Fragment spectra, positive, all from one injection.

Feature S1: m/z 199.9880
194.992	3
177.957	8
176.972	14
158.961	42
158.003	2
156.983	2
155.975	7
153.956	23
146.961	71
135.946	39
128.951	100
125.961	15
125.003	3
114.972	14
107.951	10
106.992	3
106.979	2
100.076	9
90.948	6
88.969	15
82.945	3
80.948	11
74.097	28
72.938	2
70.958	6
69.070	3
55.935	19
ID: Likely inorganic or metal-containing ion. Confidence 0.80. Retention 0.2 min.

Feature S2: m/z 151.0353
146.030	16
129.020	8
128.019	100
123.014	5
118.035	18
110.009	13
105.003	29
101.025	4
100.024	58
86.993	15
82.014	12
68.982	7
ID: Probably not a sample metabolite as such: magnesium adduct ion, MgC5H7N2O2+. Confidence 0.79. Retention 0.2 min.

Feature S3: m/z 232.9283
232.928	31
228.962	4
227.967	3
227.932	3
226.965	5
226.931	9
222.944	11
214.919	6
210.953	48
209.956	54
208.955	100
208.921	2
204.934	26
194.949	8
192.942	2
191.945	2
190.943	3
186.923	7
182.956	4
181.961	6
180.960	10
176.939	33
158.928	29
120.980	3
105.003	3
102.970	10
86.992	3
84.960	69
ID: Likely inorganic or metal-containing ion. Confidence 0.80. Retention 0.2 min.

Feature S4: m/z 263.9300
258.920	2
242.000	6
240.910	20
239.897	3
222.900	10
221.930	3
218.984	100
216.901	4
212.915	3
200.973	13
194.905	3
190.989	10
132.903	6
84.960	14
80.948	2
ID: Likely inorganic or metal-containing ion. Confidence 0.80. Retention 0.2 min.

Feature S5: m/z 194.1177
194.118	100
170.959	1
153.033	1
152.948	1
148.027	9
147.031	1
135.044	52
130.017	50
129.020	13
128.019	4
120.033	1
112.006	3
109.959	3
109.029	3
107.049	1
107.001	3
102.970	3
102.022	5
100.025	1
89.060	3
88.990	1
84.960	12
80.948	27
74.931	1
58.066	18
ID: Best ion formula, uncertain: C11H16NO2+. Retention 0.2 min.

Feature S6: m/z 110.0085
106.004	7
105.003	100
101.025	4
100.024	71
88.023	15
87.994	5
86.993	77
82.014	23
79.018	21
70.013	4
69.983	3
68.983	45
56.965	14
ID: Probably not a sample metabolite as such: magnesium adduct ion, MgC3H4NO2+. Confidence 0.96. Retention 0.2 min.

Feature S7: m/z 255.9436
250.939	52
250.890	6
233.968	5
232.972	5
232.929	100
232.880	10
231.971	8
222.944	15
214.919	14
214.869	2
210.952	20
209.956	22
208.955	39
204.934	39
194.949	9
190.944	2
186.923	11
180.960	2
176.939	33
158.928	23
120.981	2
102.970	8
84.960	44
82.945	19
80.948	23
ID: Likely inorganic or metal-containing ion. Confidence 0.80. Retention 0.2 min.

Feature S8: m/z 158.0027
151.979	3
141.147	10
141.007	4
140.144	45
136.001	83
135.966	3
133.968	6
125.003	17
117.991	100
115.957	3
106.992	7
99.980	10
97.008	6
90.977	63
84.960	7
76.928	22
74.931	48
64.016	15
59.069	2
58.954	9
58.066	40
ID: No confident match or formula. Retention 0.2 min.

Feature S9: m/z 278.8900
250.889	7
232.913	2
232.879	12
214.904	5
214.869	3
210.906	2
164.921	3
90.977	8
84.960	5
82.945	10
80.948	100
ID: Likely inorganic or metal-containing ion. Confidence 0.80. Retention 0.2 min.

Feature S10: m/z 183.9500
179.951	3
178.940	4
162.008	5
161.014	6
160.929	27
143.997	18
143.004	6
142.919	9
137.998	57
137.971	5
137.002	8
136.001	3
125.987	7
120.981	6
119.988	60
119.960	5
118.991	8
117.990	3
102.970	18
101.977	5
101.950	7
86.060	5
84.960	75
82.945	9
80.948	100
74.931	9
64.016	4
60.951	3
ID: Likely inorganic or metal-containing ion. Confidence 0.80. Retention 0.2 min.

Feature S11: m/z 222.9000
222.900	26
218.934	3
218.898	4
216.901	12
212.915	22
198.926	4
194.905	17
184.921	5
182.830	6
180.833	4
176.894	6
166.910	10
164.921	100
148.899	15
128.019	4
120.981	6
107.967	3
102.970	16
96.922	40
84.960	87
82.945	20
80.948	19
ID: Likely inorganic or metal-containing ion. Confidence 0.80. Retention 0.2 min.

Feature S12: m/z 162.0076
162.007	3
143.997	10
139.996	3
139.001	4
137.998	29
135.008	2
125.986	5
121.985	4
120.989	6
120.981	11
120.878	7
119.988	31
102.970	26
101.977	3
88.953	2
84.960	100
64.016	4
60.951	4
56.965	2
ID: Likely inorganic or metal-containing ion. Confidence 0.80. Retention 0.3 min.

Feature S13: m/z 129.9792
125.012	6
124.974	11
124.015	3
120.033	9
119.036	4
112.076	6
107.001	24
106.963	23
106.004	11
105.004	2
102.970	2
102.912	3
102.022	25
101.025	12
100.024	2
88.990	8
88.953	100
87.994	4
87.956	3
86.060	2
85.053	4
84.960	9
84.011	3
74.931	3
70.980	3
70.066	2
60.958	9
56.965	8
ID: Probably not a sample metabolite as such: nickel adduct ion, NiC3H6NO+. Confidence 0.81. Retention 0.3 min.

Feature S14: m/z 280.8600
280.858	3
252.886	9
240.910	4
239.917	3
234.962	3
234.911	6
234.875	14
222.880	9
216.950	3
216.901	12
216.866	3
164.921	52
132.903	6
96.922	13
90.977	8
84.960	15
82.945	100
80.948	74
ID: Likely inorganic or metal-containing ion. This scan alone may not settle the call. Confidence 0.78. Retention 0.3 min.

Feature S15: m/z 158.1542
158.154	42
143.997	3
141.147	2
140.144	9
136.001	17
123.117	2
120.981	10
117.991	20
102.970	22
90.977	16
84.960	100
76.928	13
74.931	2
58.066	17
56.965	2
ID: Best ion formula, uncertain: C9H20NO+. Some main peaks are unassigned, so the spectrum may be mixed. Retention 0.3 min.

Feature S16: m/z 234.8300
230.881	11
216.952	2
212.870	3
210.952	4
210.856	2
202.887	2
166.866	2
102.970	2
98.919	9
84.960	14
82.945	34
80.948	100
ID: Likely inorganic or metal-containing ion. Confidence 0.80. Retention 0.3 min.

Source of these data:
Source given for the study: environmental samples
Acquired on: Q Exactive
Preparation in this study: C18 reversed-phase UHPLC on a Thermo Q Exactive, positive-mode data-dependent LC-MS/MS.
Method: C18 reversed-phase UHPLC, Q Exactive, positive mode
Title: EMP 500 Metabolomics
